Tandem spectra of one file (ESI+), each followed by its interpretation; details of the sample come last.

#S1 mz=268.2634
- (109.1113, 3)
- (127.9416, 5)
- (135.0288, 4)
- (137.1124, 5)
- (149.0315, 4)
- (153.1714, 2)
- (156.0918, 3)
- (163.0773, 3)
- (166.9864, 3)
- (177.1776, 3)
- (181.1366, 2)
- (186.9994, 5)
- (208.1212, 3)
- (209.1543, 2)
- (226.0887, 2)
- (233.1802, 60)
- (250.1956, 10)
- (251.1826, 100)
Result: Tentative composition C17H34NO+. This scan alone may not settle the call. Some main peaks are unassigned, so the spectrum may be mixed. It comes off at 38.5 min.

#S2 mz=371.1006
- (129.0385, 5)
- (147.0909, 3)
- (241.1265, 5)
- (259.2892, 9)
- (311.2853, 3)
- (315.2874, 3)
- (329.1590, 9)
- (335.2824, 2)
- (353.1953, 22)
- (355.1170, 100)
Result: Reads as siloxane background ion. This scan alone may not settle the call. Estimated probability 0.93. It comes off at 36.7 min.

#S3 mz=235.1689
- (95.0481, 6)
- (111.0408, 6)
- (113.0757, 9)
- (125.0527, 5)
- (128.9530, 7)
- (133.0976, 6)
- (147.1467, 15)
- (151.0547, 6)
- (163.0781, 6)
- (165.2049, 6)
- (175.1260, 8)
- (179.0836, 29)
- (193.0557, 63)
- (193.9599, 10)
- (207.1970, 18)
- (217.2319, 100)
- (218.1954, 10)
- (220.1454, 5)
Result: Tentative composition C15H23O2+. This scan alone may not settle the call. Some main peaks are unassigned, so the spectrum may be mixed. It comes off at 36.7 min.

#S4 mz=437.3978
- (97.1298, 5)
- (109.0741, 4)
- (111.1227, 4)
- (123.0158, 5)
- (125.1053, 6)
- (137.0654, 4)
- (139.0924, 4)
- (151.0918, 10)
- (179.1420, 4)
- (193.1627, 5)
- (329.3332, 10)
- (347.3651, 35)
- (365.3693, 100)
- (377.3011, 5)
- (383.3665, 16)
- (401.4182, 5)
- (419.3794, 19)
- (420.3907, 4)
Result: Tentative composition C28H53O3+. This scan alone may not settle the call. Some main peaks are unassigned, so the spectrum may be mixed. It comes off at 39.6 min.

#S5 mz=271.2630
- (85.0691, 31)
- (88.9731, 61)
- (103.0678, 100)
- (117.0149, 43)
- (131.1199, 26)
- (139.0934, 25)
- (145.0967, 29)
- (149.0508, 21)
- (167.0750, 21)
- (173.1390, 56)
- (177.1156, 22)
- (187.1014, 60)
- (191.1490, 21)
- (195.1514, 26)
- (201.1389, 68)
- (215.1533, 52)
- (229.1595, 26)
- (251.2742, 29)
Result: The ion is C17H35O2+. This scan alone may not settle the call. Some main peaks are unassigned, so the spectrum may be mixed. It comes off at 36.1 min.

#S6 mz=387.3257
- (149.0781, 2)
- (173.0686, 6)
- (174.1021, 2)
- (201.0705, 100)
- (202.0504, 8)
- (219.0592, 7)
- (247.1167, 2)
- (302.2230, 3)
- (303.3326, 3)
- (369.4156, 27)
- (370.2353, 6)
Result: Ranked ion formulas (unconfirmed): C26H43O2+ 0.20. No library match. It comes off at 38.8 min.

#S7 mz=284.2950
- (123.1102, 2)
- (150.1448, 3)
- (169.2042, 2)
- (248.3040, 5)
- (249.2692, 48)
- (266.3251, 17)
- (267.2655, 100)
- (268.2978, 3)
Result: Tentative composition C18H38NO+. This scan alone may not settle the call. It comes off at 34.9 min.

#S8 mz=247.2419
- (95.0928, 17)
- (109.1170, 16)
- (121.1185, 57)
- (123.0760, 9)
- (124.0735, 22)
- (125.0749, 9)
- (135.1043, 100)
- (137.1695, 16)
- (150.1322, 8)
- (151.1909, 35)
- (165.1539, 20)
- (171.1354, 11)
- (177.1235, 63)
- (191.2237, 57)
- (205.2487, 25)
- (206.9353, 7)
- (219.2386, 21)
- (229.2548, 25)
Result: The ion is C18H31+. This scan alone may not settle the call. Some main peaks are unassigned, so the spectrum may be mixed. It comes off at 38.7 min.

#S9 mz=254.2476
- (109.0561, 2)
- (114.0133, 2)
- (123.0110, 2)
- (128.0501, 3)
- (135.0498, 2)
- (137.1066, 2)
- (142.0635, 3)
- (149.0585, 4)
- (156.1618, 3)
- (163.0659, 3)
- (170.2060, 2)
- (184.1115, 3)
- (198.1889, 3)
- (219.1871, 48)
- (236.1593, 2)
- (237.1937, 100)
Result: The ion is C16H32NO+. This scan alone may not settle the call. Some main peaks are unassigned, so the spectrum may be mixed. It comes off at 38.7 min.

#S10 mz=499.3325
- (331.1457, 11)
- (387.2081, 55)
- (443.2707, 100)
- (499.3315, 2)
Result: Losses from the precursor: C4H8 to 443.2707. Ranked ion formulas (unconfirmed): C31H48O3P+ 0.18. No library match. It comes off at 39.8 min.

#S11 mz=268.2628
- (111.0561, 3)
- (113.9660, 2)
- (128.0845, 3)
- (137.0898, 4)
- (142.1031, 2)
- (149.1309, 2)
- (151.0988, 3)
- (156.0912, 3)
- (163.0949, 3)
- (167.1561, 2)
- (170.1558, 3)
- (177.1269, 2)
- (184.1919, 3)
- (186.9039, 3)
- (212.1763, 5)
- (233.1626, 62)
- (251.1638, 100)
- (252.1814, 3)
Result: Tentative composition C17H34NO+. Some main peaks are unassigned, so the spectrum may be mixed. It comes off at 39.5 min.

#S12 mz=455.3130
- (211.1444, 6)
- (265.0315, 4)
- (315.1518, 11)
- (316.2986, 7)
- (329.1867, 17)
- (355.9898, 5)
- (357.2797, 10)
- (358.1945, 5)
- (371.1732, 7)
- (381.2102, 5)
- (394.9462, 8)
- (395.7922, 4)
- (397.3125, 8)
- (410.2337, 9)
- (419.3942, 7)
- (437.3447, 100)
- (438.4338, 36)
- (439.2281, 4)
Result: Tentative composition C27H44NaO4+. This scan alone may not settle the call. It comes off at 40.4 min.

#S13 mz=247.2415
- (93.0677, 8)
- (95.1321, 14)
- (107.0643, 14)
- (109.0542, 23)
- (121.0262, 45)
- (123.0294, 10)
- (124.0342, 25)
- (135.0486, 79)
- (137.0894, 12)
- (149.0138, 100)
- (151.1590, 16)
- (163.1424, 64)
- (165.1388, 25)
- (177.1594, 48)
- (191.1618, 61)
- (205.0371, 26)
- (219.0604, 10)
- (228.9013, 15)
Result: The ion is C18H31+. This scan alone may not settle the call. Some main peaks are unassigned, so the spectrum may be mixed. It comes off at 39.8 min.

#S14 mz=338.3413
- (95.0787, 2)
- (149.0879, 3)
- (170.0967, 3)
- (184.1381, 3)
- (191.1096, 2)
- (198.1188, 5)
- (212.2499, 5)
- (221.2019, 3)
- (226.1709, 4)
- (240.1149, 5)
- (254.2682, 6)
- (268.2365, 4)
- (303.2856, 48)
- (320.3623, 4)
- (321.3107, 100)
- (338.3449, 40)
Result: The ion is C22H44NO+. This scan alone may not settle the call. It comes off at 38.8 min.

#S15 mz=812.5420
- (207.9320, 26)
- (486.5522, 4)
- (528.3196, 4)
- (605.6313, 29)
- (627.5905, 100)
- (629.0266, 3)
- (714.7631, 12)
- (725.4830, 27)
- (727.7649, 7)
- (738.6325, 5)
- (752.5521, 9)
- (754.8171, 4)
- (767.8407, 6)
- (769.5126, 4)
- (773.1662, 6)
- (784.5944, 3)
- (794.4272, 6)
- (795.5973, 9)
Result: Tentative composition C44H79NO10P+. It comes off at 40.0 min.

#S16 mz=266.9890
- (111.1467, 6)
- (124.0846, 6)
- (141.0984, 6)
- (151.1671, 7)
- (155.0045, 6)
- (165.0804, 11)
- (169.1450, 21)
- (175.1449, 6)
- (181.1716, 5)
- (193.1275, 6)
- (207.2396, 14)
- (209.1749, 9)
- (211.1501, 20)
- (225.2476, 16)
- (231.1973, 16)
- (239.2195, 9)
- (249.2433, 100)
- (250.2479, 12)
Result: Reads as inorganic or metal-containing ion. This scan alone may not settle the call. Estimated probability 0.78. It comes off at 36.0 min.

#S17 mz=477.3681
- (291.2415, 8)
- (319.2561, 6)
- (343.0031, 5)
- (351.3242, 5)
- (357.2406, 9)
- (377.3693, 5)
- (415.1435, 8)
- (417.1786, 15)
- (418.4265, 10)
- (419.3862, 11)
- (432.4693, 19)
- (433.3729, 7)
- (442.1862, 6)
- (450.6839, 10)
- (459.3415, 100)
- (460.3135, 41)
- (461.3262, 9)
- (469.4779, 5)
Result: Tentative composition C28H49N2O4+. This scan alone may not settle the call. It comes off at 40.2 min.

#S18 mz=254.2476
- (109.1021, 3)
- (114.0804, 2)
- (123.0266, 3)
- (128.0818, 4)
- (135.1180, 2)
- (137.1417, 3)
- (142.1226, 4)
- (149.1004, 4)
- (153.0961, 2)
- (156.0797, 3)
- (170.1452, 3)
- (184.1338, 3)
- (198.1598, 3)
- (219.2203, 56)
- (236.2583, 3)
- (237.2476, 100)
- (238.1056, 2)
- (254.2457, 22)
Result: The ion is C16H32NO+. This scan alone may not settle the call. Some main peaks are unassigned, so the spectrum may be mixed. It comes off at 40.0 min.

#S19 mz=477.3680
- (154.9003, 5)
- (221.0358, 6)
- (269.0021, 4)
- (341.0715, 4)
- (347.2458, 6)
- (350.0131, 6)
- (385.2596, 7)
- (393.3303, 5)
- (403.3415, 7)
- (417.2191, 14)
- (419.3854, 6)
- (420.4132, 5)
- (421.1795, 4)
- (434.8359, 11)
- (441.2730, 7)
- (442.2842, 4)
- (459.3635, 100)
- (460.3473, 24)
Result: Tentative composition C28H49N2O4+. It comes off at 39.1 min.

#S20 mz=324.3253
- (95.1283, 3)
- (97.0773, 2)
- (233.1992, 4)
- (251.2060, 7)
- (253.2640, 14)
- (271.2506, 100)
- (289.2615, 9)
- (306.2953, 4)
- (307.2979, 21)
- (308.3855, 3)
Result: The ion is C21H42NO+. This scan alone may not settle the call. Some main peaks are unassigned, so the spectrum may be mixed. It comes off at 36.0 min.

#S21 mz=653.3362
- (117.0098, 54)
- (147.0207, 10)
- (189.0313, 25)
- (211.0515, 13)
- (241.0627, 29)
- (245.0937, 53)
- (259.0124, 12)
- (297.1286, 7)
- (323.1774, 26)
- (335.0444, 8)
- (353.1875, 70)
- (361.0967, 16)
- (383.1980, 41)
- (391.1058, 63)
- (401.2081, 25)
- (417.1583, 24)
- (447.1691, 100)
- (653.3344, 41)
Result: Tentative composition C34H55O8P2+. Estimated probability 0.57. It comes off at 35.9 min.
Annotated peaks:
147.0207 C5H8O3P+
189.0313 C7H10O4P+
211.0515 C10H12O3P+
241.0627 C11H14O4P+
245.0937 C11H18O4P+
259.0124 C6H13O7P2+
323.1774 C18H28O3P+
335.0444 C12H17O7P2+
353.1875 C19H30O4P+
361.0967 C15H23O6P2+
383.1980 C20H32O5P+
391.1058 C16H25O7P2+
417.1583 C19H31O6P2+
447.1691 C20H33O7P2+
653.3344 precursor

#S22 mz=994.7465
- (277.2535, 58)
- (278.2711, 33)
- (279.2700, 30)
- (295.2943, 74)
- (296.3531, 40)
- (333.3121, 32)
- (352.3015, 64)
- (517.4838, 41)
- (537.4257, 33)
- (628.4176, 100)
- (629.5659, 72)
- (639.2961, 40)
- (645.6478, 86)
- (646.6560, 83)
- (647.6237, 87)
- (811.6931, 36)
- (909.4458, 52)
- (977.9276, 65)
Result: Tentative composition C57H102NO12+. What was isolated is the M+2 isotope of that ion. It comes off at 36.2 min.

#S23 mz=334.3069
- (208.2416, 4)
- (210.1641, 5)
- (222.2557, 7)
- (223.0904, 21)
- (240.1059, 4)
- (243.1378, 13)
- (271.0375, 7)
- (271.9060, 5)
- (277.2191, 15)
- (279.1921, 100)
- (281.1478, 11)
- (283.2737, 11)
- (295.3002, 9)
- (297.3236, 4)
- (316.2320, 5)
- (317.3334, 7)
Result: Tentative composition C20H41NNaO+. Another ion of the same compound would help confirm this. It comes off at 37.5 min.

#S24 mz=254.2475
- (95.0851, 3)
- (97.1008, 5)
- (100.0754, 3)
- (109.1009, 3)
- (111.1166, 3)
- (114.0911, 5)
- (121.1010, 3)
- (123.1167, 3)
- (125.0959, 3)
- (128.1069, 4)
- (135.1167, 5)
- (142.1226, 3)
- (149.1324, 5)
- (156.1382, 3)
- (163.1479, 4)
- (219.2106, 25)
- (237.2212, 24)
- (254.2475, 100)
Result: Tentatively the lipid FA 16:1 amide (C16H31NO, [M+H]+). Estimated probability 0.57. It comes off at 35.6 min.
Annotated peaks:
95.0851 C7H11+
97.1008 C7H13+
100.0754 C5H10NO+
109.1009 C8H13+
111.1166 C8H15+
114.0911 C6H12NO+
121.1010 C9H13+
123.1167 C9H15+
125.0959 C8H13O+
128.1069 C7H14NO+
135.1167 C10H15+
142.1226 C8H16NO+
156.1382 C9H18NO+ (C7H14 lost)
219.2106 C16H27+ (H2O + NH3 lost)
237.2212 C16H29O+ (NH3 lost)
254.2475 precursor

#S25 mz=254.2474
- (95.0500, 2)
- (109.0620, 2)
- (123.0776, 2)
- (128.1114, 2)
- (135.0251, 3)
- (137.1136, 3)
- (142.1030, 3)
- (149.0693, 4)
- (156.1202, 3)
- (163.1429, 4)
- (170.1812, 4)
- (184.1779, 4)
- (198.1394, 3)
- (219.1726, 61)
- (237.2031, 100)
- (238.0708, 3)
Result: The ion is C16H32NO+. This scan alone may not settle the call. Some main peaks are unassigned, so the spectrum may be mixed. It comes off at 41.0 min.

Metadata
Sample origin: Homo sapiens
Mass spectrometer: LTQ Orbitrap Velos
Study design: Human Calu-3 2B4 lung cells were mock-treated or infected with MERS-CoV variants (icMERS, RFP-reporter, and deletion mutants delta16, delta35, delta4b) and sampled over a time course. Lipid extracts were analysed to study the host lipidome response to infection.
Treatment: MERS-CoV delta4b mutant infection
Method: lipidomics, positive mode
Time: 7 hours
Material: Calu-3 2B4 cells
Project: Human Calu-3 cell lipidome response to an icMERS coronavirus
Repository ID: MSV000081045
